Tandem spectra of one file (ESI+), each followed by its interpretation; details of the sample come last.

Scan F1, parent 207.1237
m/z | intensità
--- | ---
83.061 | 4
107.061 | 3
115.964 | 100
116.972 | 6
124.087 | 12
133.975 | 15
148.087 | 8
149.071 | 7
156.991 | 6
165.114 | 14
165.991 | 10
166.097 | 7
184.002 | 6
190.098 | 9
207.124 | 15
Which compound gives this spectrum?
Ion formula C10H15N4O+; adduct and structure open. A better scan would help confirm this. Some main peaks are unassigned, so the spectrum may be mixed. It comes off at 843 s.

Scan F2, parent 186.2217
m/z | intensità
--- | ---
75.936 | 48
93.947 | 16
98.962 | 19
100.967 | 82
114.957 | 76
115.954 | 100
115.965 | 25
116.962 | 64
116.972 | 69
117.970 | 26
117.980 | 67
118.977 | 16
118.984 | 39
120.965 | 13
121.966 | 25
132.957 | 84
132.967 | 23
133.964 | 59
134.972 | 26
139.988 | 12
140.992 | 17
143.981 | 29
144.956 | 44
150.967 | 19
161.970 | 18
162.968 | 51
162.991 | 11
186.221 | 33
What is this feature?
Ion formula probably C12H28N+. Some main peaks are unassigned, so the spectrum may be mixed. It comes off at 843 s.

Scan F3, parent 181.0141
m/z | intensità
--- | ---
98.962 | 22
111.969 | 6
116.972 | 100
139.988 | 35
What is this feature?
Likely inorganic or metal-containing ion. Confidence 0.80. It comes off at 844 s.

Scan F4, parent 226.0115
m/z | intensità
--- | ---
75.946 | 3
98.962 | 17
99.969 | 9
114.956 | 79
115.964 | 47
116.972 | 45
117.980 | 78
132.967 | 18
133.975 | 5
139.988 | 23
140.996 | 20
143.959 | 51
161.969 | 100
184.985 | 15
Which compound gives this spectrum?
Likely inorganic or metal-containing ion. Confidence 0.80. It comes off at 844 s.

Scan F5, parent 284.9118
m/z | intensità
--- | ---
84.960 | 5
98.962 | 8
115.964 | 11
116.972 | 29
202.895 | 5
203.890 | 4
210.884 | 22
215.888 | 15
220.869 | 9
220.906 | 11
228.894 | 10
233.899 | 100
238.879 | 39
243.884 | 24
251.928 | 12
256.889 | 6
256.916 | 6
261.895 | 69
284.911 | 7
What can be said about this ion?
Likely inorganic or metal-containing ion. Confidence 0.80. It comes off at 844 s.

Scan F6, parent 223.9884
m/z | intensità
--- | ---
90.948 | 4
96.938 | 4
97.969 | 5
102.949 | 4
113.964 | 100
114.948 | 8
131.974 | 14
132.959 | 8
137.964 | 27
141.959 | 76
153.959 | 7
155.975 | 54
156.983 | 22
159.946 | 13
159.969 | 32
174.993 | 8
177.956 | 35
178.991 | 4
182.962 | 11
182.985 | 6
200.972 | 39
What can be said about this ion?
Likely inorganic or metal-containing ion. Confidence 0.80. It comes off at 844 s.

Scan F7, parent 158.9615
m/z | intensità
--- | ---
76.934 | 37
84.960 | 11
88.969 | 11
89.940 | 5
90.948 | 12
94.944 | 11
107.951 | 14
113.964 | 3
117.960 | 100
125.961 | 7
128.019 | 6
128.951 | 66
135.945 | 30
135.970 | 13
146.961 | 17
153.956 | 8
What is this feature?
Likely inorganic or metal-containing ion. Confidence 0.80. It comes off at 845 s.

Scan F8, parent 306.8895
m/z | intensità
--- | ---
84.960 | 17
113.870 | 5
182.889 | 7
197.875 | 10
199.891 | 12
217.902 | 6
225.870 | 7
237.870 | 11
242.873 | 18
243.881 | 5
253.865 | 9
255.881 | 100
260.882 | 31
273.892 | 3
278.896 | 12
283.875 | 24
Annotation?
Likely inorganic or metal-containing ion. Confidence 0.80. It comes off at 845 s.

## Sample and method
Mass spectrometer: Q Exactive
Sample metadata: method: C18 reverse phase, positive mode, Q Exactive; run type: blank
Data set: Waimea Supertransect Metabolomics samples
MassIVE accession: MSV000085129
